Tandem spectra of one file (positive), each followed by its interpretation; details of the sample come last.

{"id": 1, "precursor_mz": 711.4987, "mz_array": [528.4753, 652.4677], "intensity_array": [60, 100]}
Tentative composition C42H67N2O7+. This ion alone may not settle the call. Elutes at 324 s.

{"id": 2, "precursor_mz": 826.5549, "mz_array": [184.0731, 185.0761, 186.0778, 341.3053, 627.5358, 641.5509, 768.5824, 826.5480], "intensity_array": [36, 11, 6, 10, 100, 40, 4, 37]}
Fragment formulas: 641.5509 C42H73O4+, 627.5358 C41H71O4+, 341.3053 C21H41O3+, 184.0731 C5H15NO4P+. Likely formula C45H80NO10P ([M+H]+, ion C45H81NO10P+). Elutes at 371 s.

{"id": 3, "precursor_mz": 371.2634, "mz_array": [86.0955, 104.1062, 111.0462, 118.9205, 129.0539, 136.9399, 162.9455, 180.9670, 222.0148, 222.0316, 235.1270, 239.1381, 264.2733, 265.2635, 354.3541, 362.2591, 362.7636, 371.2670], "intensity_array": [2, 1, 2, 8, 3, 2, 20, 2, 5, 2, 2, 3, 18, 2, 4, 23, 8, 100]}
Small ions: 104.1062 C5H14NO+, 86.0955 C5H12N+. Elutes at 344 s.

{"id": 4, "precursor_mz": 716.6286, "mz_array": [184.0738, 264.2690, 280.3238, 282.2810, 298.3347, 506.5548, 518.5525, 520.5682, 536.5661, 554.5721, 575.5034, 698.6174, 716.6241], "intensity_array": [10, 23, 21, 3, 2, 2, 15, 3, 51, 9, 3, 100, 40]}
Losses from the precursor: H2O to 698.6174, C6H12O6 to 536.5661. Elutes at 369 s.

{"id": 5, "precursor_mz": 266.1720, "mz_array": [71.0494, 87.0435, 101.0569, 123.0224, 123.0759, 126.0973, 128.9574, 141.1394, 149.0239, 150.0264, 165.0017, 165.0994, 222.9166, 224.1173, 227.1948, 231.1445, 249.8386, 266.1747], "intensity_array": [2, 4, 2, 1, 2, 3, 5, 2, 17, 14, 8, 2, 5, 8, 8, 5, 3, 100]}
Small ions: 87.0435 C4H7O2+. Elutes at 295 s.

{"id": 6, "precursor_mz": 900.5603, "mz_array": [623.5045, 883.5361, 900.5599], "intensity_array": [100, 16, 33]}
Losses from the precursor: NH3 to 883.5361. Likely formula C47H79O13P ([M+NH4]+, ion C47H83NO13P+). Class: Glycerophospholipids. Elutes at 315 s.

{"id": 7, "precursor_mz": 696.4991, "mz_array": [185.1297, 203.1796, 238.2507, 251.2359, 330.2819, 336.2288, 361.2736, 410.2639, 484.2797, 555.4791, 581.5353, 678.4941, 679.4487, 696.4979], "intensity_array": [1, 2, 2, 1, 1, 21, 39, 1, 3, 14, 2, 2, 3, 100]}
Losses from the precursor: C2H8NO4P to 555.4791. A weak lead: PE O-34:5, C39H70NO7P, [M+H]+. Elutes at 359 s.

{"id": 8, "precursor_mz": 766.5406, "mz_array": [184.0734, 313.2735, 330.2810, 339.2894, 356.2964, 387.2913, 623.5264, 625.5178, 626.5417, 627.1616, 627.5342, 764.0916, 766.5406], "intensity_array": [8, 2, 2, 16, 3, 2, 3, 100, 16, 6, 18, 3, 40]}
Losses from the precursor: C2H8NO4P to 625.5178. Ion formula C43H77NO8P+; adduct and structure open. Elutes at 382 s.

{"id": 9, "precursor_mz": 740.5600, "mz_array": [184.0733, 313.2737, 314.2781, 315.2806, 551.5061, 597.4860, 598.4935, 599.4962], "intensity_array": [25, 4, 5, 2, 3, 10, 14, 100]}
Tentative composition C42H79NO7P+. A better scan would help confirm this. Elutes at 355 s.

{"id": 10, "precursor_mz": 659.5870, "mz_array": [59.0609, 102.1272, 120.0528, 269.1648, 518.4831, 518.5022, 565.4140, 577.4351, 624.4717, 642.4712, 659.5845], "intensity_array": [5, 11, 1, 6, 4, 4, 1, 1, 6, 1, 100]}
Small ions: 102.1272 C6H16N+, 59.0609 C2H7N2+. Elutes at 297 s.

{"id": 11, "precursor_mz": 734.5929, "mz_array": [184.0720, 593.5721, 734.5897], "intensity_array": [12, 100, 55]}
Losses from the precursor: C2H8NO4P to 593.5721. Ranked ion formulas (unconfirmed): C44H80NO7+ (score 0.42, explains 100%). Elutes at 408 s.

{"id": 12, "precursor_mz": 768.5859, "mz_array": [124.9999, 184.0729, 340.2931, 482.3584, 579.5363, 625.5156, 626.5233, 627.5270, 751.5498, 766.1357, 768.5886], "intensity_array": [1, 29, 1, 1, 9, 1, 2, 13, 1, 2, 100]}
A weak lead: PC O-36:4, C44H82NO7P, [M+H]+. A better scan would help confirm this. Elutes at 389 s.

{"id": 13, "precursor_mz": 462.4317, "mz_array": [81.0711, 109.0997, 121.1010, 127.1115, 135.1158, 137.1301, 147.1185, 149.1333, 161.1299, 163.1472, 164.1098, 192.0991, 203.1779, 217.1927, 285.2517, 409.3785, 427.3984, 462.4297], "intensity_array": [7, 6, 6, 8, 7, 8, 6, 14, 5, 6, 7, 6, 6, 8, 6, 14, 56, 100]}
Ion formula C30H56NO2+; adduct and structure open. A better scan would help confirm this. Elutes at 311 s.

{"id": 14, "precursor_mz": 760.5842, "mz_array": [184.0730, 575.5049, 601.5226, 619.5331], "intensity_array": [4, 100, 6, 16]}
Tentative composition C42H83NO8P+. Class: Glycerophospholipids. Elutes at 334 s.

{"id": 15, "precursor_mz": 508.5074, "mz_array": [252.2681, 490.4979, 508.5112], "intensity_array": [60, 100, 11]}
Losses from the precursor: H2O to 490.4979. Likely formula C33H65NO2 ([M+H]+, ion C33H66NO2+). A better scan would help confirm this. Elutes at 430 s.
Chance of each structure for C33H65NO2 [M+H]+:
N-[(E,2R)-2-hydroxyheptadec-3-enyl]hexadecanamide, CCCCCCCCCCCCCC=CC(O)CNC(=O)CCCCCCCCCCCCCCC: 36%
other: 64%

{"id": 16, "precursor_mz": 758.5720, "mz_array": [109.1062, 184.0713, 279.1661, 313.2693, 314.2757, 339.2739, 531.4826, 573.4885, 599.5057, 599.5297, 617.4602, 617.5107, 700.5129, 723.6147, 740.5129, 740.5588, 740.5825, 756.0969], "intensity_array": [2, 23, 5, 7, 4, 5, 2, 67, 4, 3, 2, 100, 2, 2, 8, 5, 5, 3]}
Tentative composition C42H81NO8P+. Class: Glycerophospholipids. Elutes at 319 s.

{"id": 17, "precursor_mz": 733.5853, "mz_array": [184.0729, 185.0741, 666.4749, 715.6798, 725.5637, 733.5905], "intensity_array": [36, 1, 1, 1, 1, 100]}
A weak lead: SM 35:1;O3, C40H81N2O7P, [M+H]+. Elutes at 342 s.

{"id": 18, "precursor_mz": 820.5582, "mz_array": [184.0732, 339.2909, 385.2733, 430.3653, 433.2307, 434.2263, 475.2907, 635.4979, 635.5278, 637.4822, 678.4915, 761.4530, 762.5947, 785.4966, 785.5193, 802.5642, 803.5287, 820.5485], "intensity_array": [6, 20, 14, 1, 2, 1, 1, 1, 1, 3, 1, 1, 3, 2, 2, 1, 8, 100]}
Losses from the precursor: NH3 to 803.5287, H2O + NH3 to 785.5193. Elutes at 310 s.

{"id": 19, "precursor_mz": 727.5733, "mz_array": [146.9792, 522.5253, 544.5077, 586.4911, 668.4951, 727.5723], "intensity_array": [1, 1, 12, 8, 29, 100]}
Ranked ion formulas (unconfirmed): C39H81N2NaO6P+ (score 0.22, explains 100%). Elutes at 362 s.

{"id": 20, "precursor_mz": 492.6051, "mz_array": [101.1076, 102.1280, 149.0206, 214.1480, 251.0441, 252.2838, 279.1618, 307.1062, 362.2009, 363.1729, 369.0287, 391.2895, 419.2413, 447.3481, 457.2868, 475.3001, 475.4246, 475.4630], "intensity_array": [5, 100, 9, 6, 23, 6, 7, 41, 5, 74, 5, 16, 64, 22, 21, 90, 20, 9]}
Small ions: 102.1280 C6H16N+, 101.1076 C5H13N2+. Elutes at 323 s.

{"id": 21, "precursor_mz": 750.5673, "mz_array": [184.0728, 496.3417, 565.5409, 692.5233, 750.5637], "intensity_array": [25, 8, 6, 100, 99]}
Ranked ion formulas (unconfirmed): C47H76NO6+ (score 0.15, explains 100%). Elutes at 327 s.

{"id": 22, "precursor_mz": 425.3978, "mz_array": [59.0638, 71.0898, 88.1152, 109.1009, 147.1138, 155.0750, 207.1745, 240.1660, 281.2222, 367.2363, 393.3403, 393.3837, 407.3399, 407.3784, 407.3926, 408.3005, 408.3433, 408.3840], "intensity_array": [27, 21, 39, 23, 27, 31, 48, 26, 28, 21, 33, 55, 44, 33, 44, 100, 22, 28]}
Small ions: 109.1009 C8H13+. Elutes at 331 s.

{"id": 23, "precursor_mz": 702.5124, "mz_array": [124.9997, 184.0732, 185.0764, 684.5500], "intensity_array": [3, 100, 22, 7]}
Probably PC 30:2, C38H72NO8P, as [M+H]+. A better scan would help confirm this. Elutes at 309 s.

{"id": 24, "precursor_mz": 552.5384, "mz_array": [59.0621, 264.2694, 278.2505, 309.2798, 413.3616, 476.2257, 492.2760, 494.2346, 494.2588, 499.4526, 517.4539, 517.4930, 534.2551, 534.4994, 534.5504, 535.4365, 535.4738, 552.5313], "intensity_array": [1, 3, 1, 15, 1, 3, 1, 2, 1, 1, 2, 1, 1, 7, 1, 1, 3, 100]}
Ranked ion formulas (unconfirmed): C35H70NO3+ (score 0.19, explains 31%). Elutes at 289 s.

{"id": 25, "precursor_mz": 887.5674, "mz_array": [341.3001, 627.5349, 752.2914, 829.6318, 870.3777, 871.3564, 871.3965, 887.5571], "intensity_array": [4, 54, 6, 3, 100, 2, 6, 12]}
Ion formula C47H84O13P+; adduct and structure open. Some main peaks are unassigned, so the spectrum may be mixed. Elutes at 361 s.

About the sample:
Source: Mus musculus
Sample: genotype: wild type; treatment: palmitate + oleate; method: QTOF positive mode; material: macrophages
Project: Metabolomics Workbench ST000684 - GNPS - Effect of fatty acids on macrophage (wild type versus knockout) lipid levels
